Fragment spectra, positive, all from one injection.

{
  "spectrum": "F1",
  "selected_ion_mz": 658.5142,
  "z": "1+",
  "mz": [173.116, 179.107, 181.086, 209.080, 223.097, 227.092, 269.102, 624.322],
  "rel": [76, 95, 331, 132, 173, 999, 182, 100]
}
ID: Formula candidates: C37H73NO6P+, score 0.44. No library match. Observed at 405 s.

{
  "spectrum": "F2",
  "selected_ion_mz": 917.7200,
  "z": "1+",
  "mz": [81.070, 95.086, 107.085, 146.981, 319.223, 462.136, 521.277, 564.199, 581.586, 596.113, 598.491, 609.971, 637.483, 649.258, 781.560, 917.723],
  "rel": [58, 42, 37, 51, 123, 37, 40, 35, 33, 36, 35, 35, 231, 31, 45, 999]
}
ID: Ion formula probably C57H98NaO7+. Observed at 413 s.
Peak formulas, by exact mass: m/z 81.070 C6H9+ | m/z 95.086 C7H11+ | m/z 107.085 C8H11+ | m/z 319.223 C18H32NaO3+ | m/z 581.586 C38H77O3+ | m/z 917.723 precursor

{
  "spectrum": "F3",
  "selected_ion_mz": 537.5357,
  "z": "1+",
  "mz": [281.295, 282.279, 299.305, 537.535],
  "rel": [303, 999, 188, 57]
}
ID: [M+H]+ of C34H68N2O2; probably N-[2-(hexadecanoylamino)ethyl]hexadecanamide, CCCCCCCCCCCCCCCC(=O)NCCNC(=O)CCCCCCCCCCCCCCC or a near isomer. Likely class: Fatty Acyls. Estimated probability 0.73. Observed at 417 s.
Peak formulas, by exact mass: m/z 281.295 C18H37N2+ | m/z 282.279 C18H36NO+ | m/z 299.305 C18H39N2O+ | m/z 537.535 precursor
Structure candidates for C34H68N2O2 [M+H]+, most likely first: N-[2-(hexadecanoylamino)ethyl]hexadecanamide, CCCCCCCCCCCCCCCC(=O)NCCNC(=O)CCCCCCCCCCCCCCC: 73% | 2-hexyl-N-[2-(2-hexyldecanoylamino)ethyl]decanamide, CCCCCCCCC(CCCCCC)C(=O)NCCNC(=O)C(CCCCCC)CCCCCCCC: 4% | none of these: 23%

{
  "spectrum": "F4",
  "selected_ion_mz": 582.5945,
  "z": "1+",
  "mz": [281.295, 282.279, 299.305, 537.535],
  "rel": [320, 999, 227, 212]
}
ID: Tentatively N-[2-(hexadecanoylamino)ethyl]octadecanamide, CCCCCCCCCCCCCCCCCC(=O)NCCNC(=O)CCCCCCCCCCCCCCC or a related isomer (C36H72N2O2, [M+NH4]+). Estimated probability 0.65. Observed at 418 s.
Peak formulas, by exact mass: m/z 281.295 C18H37N2+ | m/z 282.279 C18H36NO+ | m/z 299.305 C18H39N2O+ | m/z 537.535 C34H69N2O2+ (loss of C2H7N)
Structure candidates for C36H72N2O2 [M+NH4]+, most likely first: N-[2-(hexadecanoylamino)ethyl]octadecanamide, CCCCCCCCCCCCCCCCCC(=O)NCCNC(=O)CCCCCCCCCCCCCCC: 65% | none of these: 35%

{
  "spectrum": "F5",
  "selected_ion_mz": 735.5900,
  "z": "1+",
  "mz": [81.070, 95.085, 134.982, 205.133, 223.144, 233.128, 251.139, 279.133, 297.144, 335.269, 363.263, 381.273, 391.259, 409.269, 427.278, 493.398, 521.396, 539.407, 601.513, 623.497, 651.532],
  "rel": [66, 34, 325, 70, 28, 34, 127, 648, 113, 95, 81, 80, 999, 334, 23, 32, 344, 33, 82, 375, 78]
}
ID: Fragments with one fitting formula: 81.070 C6H9+. Formula candidates: C43H79N2O7+, score 0.12. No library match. Observed at 418 s.

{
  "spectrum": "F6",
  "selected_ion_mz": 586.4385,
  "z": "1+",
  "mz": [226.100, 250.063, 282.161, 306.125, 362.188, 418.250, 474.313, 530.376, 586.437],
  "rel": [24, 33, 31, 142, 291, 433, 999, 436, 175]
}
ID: Likely formula C36H60NO3P ([M+H]+, ion C36H61NO3P+). Likely class: Benzene and substituted derivatives. Estimated probability 0.82. Observed at 418 s.
Peak formulas, by exact mass: m/z 306.125 C16H21NO3P+ | m/z 362.188 C20H29NO3P+ | m/z 418.250 C24H37NO3P+ | m/z 474.313 C28H45NO3P+ | m/z 530.376 C32H53NO3P+ (loss of C4H8) | m/z 586.437 precursor
Structure candidates for C36H60NO3P [M+H]+, most likely first: CCCCN(CCCC)P(=O)(Oc1ccc(C(C)(C)C)cc1C(C)(C)C)Oc1ccc(C(C)(C)C)cc1C(C)(C)C (in silico): 11% | CC(C)(C)c1cc(C(C)(C)C)c(OP(N)(=O)Oc2c(C(C)(C)C)cc(C(C)(C)C)cc2C(C)(C)C)c(C(C)(C)C)c1 (in silico): 3% | none of these: 86%

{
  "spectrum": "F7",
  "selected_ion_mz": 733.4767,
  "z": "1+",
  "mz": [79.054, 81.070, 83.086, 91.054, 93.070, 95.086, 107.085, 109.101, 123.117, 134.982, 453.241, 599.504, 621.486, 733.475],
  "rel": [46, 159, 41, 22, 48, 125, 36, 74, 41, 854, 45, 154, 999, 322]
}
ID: Ion formula probably C40H71NaO8P+. Estimated probability 0.76. Observed at 419 s.
Peak formulas, by exact mass: m/z 79.054 C6H7+ | m/z 81.070 C6H9+ | m/z 83.086 C6H11+ | m/z 93.070 C7H9+ | m/z 95.086 C7H11+ | m/z 109.101 C8H13+ | m/z 123.117 C9H15+ | m/z 134.982 CH5NaO4P+ | m/z 733.475 precursor

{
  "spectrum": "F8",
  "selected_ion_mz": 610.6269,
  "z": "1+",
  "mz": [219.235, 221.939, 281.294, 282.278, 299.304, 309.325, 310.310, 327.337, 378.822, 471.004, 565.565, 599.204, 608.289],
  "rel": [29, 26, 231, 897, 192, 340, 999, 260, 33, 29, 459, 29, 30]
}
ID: Mass differences fit C2H7N to 565.565. Formula candidates: C38H80N3O2+, score 0.19. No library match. Observed at 423 s.

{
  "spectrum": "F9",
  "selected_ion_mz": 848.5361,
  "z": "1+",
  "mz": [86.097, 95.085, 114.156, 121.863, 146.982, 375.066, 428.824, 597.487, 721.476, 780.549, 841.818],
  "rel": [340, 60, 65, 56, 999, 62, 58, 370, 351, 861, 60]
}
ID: Fragments with one fitting formula: 95.085 C7H11+, 86.097 C5H12N+. Commonly read as 86.097 (leucine or isoleucine immonium), though other structures fit. No confident formula. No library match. Observed at 423 s.

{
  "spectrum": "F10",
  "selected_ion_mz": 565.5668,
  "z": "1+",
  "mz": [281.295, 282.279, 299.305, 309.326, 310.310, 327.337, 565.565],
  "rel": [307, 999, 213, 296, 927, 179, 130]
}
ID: [M+H]+ of C36H72N2O2; probably N-[2-(hexadecanoylamino)ethyl]octadecanamide, CCCCCCCCCCCCCCCCCC(=O)NCCNC(=O)CCCCCCCCCCCCCCC or a near isomer. Likely class: Fatty Acyls. Estimated probability 0.73. Observed at 426 s.
Peak formulas, by exact mass: m/z 281.295 C18H37N2+ | m/z 282.279 C18H36NO+ | m/z 299.305 C18H39N2O+ | m/z 309.326 C20H41N2+ | m/z 310.310 C20H40NO+ | m/z 327.337 C20H43N2O+ | m/z 565.565 precursor
Structure candidates for C36H72N2O2 [M+H]+, most likely first: N-[2-(hexadecanoylamino)ethyl]octadecanamide, CCCCCCCCCCCCCCCCCC(=O)NCCNC(=O)CCCCCCCCCCCCCCC: 73% | none of these: 27%

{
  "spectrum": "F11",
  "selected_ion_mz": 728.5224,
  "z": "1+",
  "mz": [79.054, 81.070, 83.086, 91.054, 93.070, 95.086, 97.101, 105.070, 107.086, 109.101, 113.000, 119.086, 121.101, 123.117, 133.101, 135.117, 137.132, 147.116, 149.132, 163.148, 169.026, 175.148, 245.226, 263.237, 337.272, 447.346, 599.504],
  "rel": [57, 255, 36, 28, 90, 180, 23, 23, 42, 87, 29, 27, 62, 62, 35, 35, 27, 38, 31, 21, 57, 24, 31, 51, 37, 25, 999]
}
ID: [M+NH4]+ of C40H71O8P; probably CCCCCC=CCC=CCCCCCCCC(=O)OCC(COP(=O)(O)OC)OC(=O)CCCCCCCC=CCC=CCCCCC or a near isomer. Estimated probability 0.74. Observed at 428 s.
Peak formulas, by exact mass: m/z 79.054 C6H7+ | m/z 81.070 C6H9+ | m/z 93.070 C7H9+ | m/z 95.086 C7H11+ | m/z 107.086 C8H11+ | m/z 109.101 C8H13+ | m/z 121.101 C9H13+ | m/z 123.117 C9H15+ | m/z 169.026 C4H10O5P+ | m/z 263.237 C18H31O+ | m/z 599.504 C39H67O4+
Structure candidates for C40H71O8P [M+NH4]+, most likely first: CCCCCC=CCC=CCCCCCCCC(=O)OCC(COP(=O)(O)OC)OC(=O)CCCCCCCC=CCC=CCCCCC: 74% | CCC=CCC=CCC=CCCCCCCCCCC(=O)OC(COC(=O)CCCCCCCC=CCCCCCC)COP(=O)(O)OC: 3% | none of these: 23%

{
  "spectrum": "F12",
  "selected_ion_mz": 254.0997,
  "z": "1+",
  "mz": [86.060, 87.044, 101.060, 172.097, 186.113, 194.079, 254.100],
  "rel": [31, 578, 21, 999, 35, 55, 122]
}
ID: Tentatively 2-[acetyl(2-acetyloxyethyl)amino]ethyl acetate, CC(=O)OCCN(CCOC(C)=O)C(C)=O (C10H17NO5, [M+Na]+). Estimated probability 0.65. Observed at 428 s.
Peak formulas, by exact mass: m/z 87.044 C4H7O2+ | m/z 172.097 C8H14NO3+ (loss of C2H3NaO2) | m/z 194.079 C8H13NNaO3+ (loss of C2H4O2) | m/z 254.100 precursor
Structure candidates for C10H17NO5 [M+Na]+, most likely first: 2-[acetyl(2-acetyloxyethyl)amino]ethyl acetate, CC(=O)OCCN(CCOC(C)=O)C(C)=O: 65% | none of these: 35%

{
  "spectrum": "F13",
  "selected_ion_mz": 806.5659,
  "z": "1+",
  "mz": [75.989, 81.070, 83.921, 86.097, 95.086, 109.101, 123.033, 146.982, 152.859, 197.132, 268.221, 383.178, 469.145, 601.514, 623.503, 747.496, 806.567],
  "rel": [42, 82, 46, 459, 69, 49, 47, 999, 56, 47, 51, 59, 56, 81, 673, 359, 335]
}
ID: Ion formula probably C44H82NNaO8P+. Estimated probability 0.63. Observed at 432 s.
Peak formulas, by exact mass: m/z 81.070 C6H9+ | m/z 86.097 C5H12N+ | m/z 95.086 C7H11+ | m/z 109.101 C8H13+ | m/z 146.982 C2H5NaO4P+ | m/z 197.132 C15H17+ | m/z 747.496 C41H73NaO8P+ (loss of C3H9N) | m/z 806.567 precursor

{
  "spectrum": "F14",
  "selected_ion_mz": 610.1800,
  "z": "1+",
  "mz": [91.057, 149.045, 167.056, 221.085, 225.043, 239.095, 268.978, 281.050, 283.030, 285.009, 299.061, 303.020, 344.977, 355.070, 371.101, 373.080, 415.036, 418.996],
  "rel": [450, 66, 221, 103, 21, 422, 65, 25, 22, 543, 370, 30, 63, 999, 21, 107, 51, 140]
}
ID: Reads as siloxane background ion. Estimated probability 0.95. Observed at 442 s.

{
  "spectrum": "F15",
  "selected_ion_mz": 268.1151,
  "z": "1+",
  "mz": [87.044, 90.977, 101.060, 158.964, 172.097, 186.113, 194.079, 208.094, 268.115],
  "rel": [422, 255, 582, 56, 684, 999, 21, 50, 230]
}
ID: Likely formula C11H19NO5 ([M+Na]+, ion C11H19NNaO5+). This ion alone may not settle the call. Estimated probability 0.83. Observed at 444 s.
Peak formulas, by exact mass: m/z 87.044 C4H7O2+ | m/z 101.060 C5H9O2+ | m/z 172.097 C8H14NO3+ (loss of C3H5NaO2) | m/z 186.113 C9H16NO3+ (loss of C2H3NaO2) | m/z 208.094 C9H15NNaO3+ (loss of C2H4O2) | m/z 268.115 precursor

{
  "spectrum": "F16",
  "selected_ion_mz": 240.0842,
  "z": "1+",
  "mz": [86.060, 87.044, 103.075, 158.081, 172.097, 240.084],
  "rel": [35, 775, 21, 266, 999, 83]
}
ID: Fragments with one fitting formula: 87.044 C4H7O2+. Formula candidates: C9H15NNaO5+, score 0.10. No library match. Observed at 445 s.

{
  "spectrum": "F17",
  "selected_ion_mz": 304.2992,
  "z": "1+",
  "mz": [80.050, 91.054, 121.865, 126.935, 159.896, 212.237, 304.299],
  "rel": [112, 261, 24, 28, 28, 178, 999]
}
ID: Tentatively Benzododecinium, CCCCCCCCCCCC[N+](C)(C)Cc1ccccc1 or a related isomer (C21H38N, [M]+). Estimated probability 0.67. Observed at 450 s.
Peak formulas, by exact mass: m/z 80.050 C5H6N+ | m/z 91.054 C7H7+ | m/z 212.237 C14H30N+ (loss of C7H8) | m/z 304.299 precursor
Structure candidates for C21H38N [M]+, most likely first: Benzododecinium, CCCCCCCCCCCC[N+](C)(C)Cc1ccccc1: 67% | Cetylpyridinium, CCCCCCCCCCCCCCCC[n+]1ccccc1: 6% | none of these: 27%

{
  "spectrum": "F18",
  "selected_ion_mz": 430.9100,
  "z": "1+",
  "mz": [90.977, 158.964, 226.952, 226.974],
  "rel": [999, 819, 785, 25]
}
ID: Reads as inorganic or metal-containing ion. Estimated probability 0.80. Observed at 453 s.

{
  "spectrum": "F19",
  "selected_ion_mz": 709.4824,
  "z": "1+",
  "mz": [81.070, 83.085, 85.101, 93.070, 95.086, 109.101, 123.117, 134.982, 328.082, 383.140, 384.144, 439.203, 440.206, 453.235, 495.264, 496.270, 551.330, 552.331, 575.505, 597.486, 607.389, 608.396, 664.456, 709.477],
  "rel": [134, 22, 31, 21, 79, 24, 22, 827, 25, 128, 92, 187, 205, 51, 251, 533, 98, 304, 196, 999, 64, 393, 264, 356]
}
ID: Composition C38H71NaO8P+; not identified further. Observed at 454 s.

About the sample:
MS platform: Q-Exactive
Study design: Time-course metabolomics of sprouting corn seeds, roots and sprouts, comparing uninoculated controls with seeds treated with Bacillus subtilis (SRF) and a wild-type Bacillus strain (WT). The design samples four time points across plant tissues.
This injection: run type: blank
Title: Corn Time Laps II
